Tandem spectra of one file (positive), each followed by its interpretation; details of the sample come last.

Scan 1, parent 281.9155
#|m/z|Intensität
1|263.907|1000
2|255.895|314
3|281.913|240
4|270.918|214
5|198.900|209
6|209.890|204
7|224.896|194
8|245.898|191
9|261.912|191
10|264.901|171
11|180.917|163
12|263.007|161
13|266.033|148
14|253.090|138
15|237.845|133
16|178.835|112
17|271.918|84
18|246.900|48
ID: Reads as inorganic or metal-containing ion. This scan alone may not settle the call. tR 0.8 min.

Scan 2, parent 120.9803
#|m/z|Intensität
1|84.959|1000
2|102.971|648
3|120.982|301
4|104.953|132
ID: Reads as inorganic or metal-containing ion. This scan alone may not settle the call. tR 0.8 min.

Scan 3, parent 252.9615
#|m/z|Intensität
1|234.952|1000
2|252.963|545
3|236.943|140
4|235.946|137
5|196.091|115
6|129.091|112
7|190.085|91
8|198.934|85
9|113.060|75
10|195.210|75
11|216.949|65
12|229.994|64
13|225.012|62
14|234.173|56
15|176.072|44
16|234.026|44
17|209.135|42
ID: Reads as inorganic or metal-containing ion. tR 0.9 min.

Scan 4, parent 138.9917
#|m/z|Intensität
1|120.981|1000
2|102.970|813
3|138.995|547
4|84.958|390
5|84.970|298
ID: Likely calcium adduct ion: CaCH7O5+. tR 1.0 min.

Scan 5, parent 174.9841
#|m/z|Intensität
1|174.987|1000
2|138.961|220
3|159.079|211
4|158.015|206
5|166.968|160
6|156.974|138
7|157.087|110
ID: Reads as inorganic or metal-containing ion. This scan alone may not settle the call. tR 1.0 min.

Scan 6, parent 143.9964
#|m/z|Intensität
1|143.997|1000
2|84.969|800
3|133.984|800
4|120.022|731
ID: Reads as inorganic or metal-containing ion. This scan alone may not settle the call. tR 1.0 min.

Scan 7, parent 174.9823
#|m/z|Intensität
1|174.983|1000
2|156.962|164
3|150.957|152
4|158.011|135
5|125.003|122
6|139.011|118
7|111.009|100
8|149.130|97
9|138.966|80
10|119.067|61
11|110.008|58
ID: Reads as inorganic or metal-containing ion. This scan alone may not settle the call. tR 1.1 min.

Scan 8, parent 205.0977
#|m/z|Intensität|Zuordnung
1|188.071|1000|C11H10NO2+ loss of NH3
2|205.098|235|precursor
3|189.073|110|
4|146.061|64|C9H8NO+ loss of C2H5NO
5|159.089|58|
ID: [M+H]+ of C11H12N2O2, probably Tryptophan, NC(Cc1c[nH]c2ccccc12)C(=O)O. Class: Indoles and derivatives. tR 1.1 min.
Possible structures for C11H12N2O2 [M+H]+ (probability): Tryptophan, NC(Cc1c[nH]c2ccccc12)C(=O)O 0.77; none of these 0.23

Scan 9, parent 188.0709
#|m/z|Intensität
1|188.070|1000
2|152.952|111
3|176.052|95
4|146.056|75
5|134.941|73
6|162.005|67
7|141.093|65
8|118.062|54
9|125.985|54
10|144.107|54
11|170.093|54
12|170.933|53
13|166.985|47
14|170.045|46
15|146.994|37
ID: The ion is C11H10NO2+. This scan alone may not settle the call. tR 1.1 min.

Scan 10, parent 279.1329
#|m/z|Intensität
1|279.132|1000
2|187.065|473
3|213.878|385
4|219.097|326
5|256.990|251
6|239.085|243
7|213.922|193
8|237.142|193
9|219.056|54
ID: Ion formula probably C14H19N2O4+. This scan alone may not settle the call. Much of the strong signal is not assigned to this ion. tR 1.1 min.

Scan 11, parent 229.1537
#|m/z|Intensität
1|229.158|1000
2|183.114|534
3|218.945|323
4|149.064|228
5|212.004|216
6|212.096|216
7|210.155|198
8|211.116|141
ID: The ion is C11H21N2O3+. This scan alone may not settle the call. tR 1.1 min.

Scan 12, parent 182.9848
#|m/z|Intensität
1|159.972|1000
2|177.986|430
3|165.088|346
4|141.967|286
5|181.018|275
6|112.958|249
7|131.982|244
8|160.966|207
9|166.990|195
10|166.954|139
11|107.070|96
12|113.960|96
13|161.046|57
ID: Reads as inorganic or metal-containing ion. This scan alone may not settle the call. tR 1.2 min.

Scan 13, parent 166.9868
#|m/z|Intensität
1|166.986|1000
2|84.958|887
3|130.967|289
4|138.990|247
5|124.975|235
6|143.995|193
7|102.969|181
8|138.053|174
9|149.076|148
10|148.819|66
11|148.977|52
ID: Reads as inorganic or metal-containing ion. tR 1.2 min.

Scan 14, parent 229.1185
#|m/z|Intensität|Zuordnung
1|183.111|1000|C9H15N2O2+ loss of CH2O2
2|116.071|603|C5H10NO2+
3|229.122|580|
4|211.106|572|C10H15N2O3+ loss of H2O
5|149.067|459|
6|89.039|393|C7H5+
7|86.094|292|
8|182.980|210|
9|118.089|206|
10|206.036|206|
11|110.931|148|
12|205.035|124|
ID: Ion C10H17N2O4+, likely [M+H]+ of C10H16N2O4; structure open. Class: Carboxylic acids and derivatives. tR 1.2 min.
Possible structures for C10H16N2O4 [M+H]+ (probability): Pyroglutamylvaline, CC(C)C(NC(=O)C1CCC(=O)N1)C(=O)O 0.29; 3-(3,6-dioxo-5-propan-2-ylpiperazin-2-yl)propanoic acid, CC(C)C1NC(=O)C(CCC(=O)O)NC1=O 0.11; none of these 0.60

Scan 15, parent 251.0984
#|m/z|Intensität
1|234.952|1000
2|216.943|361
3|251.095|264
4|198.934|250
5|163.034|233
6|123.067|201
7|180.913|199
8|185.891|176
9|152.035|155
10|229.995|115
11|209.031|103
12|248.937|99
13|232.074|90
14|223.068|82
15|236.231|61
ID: The ion is C10H16N2NaO4+. This ion alone may not settle the call. Much of the strong signal is not assigned to this ion. tR 1.2 min.

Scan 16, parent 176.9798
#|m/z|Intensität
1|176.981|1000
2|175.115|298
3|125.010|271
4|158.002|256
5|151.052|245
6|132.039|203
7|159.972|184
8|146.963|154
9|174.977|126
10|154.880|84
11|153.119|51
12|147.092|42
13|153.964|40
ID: Reads as inorganic or metal-containing ion. This scan alone may not settle the call. tR 1.2 min.

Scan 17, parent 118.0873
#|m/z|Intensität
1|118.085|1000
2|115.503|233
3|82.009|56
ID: The ion is C5H12NO2+. This scan alone may not settle the call. tR 1.2 min.

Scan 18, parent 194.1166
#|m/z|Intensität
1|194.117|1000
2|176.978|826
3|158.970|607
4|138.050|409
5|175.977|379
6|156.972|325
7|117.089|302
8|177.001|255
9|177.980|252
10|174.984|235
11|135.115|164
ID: Ion formula probably C11H16NO2+. This scan alone may not settle the call. Much of the strong signal is not assigned to this ion. tR 1.3 min.

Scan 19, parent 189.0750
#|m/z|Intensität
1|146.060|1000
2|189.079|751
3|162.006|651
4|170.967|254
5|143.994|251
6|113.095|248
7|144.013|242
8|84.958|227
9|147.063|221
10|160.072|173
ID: Ion formula probably C11H10NO2+. What was isolated is the M+1 isotope of that ion. tR 1.3 min.

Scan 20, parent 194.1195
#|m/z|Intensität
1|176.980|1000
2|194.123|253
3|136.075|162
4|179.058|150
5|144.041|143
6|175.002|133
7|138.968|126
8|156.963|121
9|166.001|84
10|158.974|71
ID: Reads as inorganic or metal-containing ion. This scan alone may not settle the call. tR 1.4 min.

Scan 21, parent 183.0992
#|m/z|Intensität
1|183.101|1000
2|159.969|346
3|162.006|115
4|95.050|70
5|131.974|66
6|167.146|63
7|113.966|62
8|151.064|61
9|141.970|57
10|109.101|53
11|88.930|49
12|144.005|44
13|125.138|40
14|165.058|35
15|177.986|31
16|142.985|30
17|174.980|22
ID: Reads as inorganic or metal-containing ion. This scan alone may not settle the call. tR 1.4 min.

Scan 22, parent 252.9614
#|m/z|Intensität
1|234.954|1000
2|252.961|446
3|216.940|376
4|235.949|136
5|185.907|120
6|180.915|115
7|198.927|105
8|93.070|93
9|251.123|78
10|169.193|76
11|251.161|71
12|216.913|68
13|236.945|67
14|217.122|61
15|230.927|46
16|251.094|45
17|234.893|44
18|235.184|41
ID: Reads as inorganic or metal-containing ion. tR 1.4 min.

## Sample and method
Organism: Homo sapiens
MS platform: maXis
Study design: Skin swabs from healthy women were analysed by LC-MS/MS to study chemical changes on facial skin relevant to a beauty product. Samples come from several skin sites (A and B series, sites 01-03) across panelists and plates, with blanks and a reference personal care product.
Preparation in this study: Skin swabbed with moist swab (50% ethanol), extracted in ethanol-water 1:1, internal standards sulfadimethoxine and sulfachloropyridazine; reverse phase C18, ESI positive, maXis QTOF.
Clinical group: healthy
Material: facial skin swab
Method: C18 reverse phase, ESI positive, maXis
Extract: ethanol-water 1:1
Title: Shiseido skin samples
